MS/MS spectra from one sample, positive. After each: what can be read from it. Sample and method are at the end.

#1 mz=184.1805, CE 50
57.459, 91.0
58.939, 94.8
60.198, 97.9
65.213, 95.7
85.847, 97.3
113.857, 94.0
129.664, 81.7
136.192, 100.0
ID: Ion formula probably C10H22N3+. A better scan would help confirm this. Some main peaks are unassigned, so the spectrum may be mixed. The spectrum may be mixed. RT 396 s.

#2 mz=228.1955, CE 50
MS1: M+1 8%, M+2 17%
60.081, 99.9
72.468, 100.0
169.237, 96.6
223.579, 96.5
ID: Ion formula C13H26NO2+; adduct and structure open. A better scan would help confirm this. Some main peaks are unassigned, so the spectrum may be mixed. RT 396 s.

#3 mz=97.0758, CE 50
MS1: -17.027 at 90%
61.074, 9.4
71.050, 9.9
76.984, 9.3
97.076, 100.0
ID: Ion formula probably C5H9N2+. A better scan would help confirm this. RT 396 s.

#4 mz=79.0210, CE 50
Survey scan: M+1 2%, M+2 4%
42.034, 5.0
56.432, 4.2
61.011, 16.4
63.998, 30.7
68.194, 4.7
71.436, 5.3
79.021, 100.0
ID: [M+H]+ of C2H6OS, probably Dimethyl sulfoxide, C[S+](C)[O-]. Estimated probability 0.89. RT 397 s.
Chance of each structure for C2H6OS [M+H]+: Dimethyl sulfoxide, C[S+](C)[O-] 89% | none of these 11%
Peak formulas, by exact mass: m/z 61.011 C2H5S+ (H2O lost) | m/z 79.021 precursor

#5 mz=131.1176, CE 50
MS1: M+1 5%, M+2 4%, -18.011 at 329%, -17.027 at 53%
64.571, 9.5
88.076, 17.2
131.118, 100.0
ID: Ion C6H15N2O+, likely [M+H]+ of C6H14N2O; structure open. A better scan would help confirm this. Estimated probability 0.79. RT 397 s.
Peak formulas, by exact mass: m/z 88.076 C4H10NO+ (C2H5N lost) | m/z 131.118 precursor

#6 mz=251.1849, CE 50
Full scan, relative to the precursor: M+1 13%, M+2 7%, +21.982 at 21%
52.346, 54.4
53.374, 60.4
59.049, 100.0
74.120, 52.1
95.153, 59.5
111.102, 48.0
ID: Ion formula C12H27O5+; adduct and structure open. A better scan would help confirm this. Some main peaks are unassigned, so the spectrum may be mixed. RT 397 s.

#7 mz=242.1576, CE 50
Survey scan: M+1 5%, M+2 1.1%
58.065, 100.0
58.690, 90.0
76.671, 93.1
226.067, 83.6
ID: Ion formula C12H21N2O3+; adduct and structure open. The selected precursor is its M+1 isotope peak. RT 397 s.

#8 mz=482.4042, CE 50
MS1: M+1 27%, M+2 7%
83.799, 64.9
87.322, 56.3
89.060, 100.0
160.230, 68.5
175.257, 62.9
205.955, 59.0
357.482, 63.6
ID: Ion formula probably C25H56NO7+. A better scan would help confirm this. Some main peaks are unassigned, so the spectrum may be mixed. RT 397 s.

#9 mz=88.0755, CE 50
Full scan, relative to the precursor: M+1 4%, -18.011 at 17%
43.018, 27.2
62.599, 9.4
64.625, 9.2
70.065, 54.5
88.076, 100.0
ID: Ion C4H10NO+, likely [M+H]+ of C4H9NO; structure open. Estimated probability 0.88. RT 397 s.
Chance of each structure for C4H9NO [M+H]+: Dimethylacetamide, CC(=O)N(C)C 12% | 3-aminobutan-2-one, CC(=O)C(C)N 7% | pyrrolidin-3-ol, OC1CCNC1 4% | 2-(1-Aziridinyl)ethanol, OCCN1CC1 3% | none of these 74%
Peak formulas, by exact mass: m/z 43.018 C2H3O+ (C2H7N lost) | m/z 70.065 C4H8N+ (H2O lost) | m/z 88.076 precursor

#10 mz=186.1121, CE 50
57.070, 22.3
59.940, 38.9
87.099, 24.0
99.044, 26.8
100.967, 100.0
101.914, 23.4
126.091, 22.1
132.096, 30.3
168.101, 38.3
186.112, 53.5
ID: Ion formula C9H16NO3+; adduct and structure open. A better scan would help confirm this. Some main peaks are unassigned, so the spectrum may be mixed. The spectrum may be mixed. RT 398 s.

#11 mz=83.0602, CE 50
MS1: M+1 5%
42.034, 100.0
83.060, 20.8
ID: Ion formula C4H7N2+; adduct and structure open. A better scan would help confirm this. Estimated probability 0.98. RT 398 s.
Peak formulas, by exact mass: m/z 42.034 C2H4N+ (C2H3N lost) | m/z 83.060 precursor

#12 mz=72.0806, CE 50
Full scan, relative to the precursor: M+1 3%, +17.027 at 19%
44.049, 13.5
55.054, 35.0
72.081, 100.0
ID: Ion C4H10N+, likely [M+H]+ of C4H9N; structure open. Estimated probability 0.88. RT 398 s.
Chance of each structure: Pyrrolidine, C1CCNC1 as [M+H]+ 22% | 1-aminobutan-2-ol, CCC(O)CN as [M+H-H2O]+ 3% | none of these 75%
Peak formulas, by exact mass: m/z 44.049 C2H6N+ (C2H4 lost) | m/z 55.054 C4H7+ (NH3 lost) | m/z 72.081 precursor

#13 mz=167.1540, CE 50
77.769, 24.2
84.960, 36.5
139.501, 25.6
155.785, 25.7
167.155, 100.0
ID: Ion formula probably C10H19N2+. A better scan would help confirm this. Some main peaks are unassigned, so the spectrum may be mixed. The spectrum may be mixed. RT 398 s.

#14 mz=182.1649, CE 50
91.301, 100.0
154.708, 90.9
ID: Ion formula probably C10H20N3+. A better scan would help confirm this. Some main peaks are unassigned, so the spectrum may be mixed. The spectrum may be mixed. RT 398 s.

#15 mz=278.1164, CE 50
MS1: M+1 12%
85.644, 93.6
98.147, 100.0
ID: Ion formula probably C10H20N3O4S+. A better scan would help confirm this. Some main peaks are unassigned, so the spectrum may be mixed. RT 398 s.

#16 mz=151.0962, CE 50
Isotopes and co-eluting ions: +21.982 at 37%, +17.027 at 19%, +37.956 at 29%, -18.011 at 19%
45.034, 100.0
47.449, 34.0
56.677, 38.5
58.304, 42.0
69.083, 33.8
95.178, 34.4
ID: Ion formula C6H15O4+; adduct and structure open. Some main peaks are unassigned, so the spectrum may be mixed. RT 398 s.

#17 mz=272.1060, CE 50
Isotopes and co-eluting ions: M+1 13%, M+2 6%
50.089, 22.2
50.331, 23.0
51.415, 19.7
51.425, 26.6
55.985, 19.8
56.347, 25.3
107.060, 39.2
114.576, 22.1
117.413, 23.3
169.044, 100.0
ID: Ion formula C11H18N3O3S+; adduct and structure open. A better scan would help confirm this. Some main peaks are unassigned, so the spectrum may be mixed. RT 399 s.

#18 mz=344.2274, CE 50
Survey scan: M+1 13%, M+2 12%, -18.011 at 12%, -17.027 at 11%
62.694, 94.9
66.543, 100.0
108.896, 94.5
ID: Ion formula probably C14H34NO8+. A better scan would help confirm this. Some main peaks are unassigned, so the spectrum may be mixed. RT 399 s.

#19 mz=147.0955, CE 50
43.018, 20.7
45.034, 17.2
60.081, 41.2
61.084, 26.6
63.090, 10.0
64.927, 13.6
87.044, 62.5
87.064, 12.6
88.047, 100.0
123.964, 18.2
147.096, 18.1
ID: Ion formula C5H12N3O2+; adduct and structure open. The selected precursor is its M+1 isotope peak. The spectrum may be mixed. RT 399 s.

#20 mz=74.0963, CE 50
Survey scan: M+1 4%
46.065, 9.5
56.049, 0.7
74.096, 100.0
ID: Ion formula C4H12N+; adduct and structure open. Likely class: Organonitrogen compounds. Estimated probability 1.00. RT 399 s.
Peak formulas, by exact mass: m/z 46.065 C2H8N+ (C2H4 lost) | m/z 74.096 precursor

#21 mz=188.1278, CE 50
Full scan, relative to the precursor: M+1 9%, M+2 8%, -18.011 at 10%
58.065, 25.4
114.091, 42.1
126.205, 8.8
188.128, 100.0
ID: Ion formula C9H18NO3+; adduct and structure open. Estimated probability 0.99. RT 399 s.
Peak formulas, by exact mass: m/z 58.065 C3H8N+ | m/z 114.091 C6H12NO+ (C3H6O2 lost) | m/z 188.128 precursor

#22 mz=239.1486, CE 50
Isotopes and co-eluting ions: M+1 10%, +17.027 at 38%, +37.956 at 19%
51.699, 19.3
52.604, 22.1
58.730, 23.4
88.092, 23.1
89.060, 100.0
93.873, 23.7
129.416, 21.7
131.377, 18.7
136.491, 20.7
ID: Ion formula C10H23O6+; adduct and structure open. Some main peaks are unassigned, so the spectrum may be mixed. RT 399 s.

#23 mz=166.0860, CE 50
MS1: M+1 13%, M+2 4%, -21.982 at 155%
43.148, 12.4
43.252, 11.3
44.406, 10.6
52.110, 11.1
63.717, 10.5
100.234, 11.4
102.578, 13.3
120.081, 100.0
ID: Ion C9H12NO2+, likely [M+H]+ of C9H11NO2; structure open. A better scan would help confirm this. Estimated probability 0.79. RT 399 s.
Chance of each structure for C9H11NO2 [M+H]+: Phenylalanine, NC(Cc1ccccc1)C(=O)O 13% | none of these 87%
Peak formulas, by exact mass: m/z 120.081 C8H10N+ (CH2O2 lost)

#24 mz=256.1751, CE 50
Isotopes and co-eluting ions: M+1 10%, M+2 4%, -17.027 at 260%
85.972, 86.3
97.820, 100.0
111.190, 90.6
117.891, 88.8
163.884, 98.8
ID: Ion formula C10H26NO6+; adduct and structure open. This ion alone may not settle the call. Some main peaks are unassigned, so the spectrum may be mixed. RT 399 s.

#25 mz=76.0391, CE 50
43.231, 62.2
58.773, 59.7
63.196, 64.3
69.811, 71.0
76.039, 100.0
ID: Ion formula probably C2H6NO2+. A better scan would help confirm this. Some main peaks are unassigned, so the spectrum may be mixed. RT 400 s.

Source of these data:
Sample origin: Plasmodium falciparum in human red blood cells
MS platform: Thermo Orbitrap Exploris 240
Material: red blood cells
Treatment: vehicle (DMSO)
Health: infected
Strain: PfD7-GFP
Time: 12 h
This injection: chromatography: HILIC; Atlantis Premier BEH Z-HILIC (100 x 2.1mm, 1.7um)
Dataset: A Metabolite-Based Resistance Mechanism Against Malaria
